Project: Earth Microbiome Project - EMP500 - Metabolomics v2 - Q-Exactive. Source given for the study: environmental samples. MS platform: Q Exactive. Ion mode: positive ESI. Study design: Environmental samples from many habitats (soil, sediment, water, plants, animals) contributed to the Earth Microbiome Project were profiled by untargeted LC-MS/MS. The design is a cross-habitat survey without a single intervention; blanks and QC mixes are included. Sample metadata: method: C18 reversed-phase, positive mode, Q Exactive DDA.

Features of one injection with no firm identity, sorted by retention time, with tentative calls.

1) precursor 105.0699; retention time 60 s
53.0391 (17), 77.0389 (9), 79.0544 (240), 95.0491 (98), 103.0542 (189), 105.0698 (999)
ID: Ion formula C8H9+; adduct and structure open.

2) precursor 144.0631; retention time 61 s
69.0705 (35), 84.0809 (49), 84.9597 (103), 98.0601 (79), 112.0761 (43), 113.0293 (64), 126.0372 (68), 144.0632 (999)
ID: Reads as inorganic or metal-containing ion. A better scan would help confirm this. (p = 0.78)

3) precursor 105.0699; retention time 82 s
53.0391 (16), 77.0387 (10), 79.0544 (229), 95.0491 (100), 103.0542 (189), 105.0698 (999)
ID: Ion formula C8H9+; adduct and structure open.
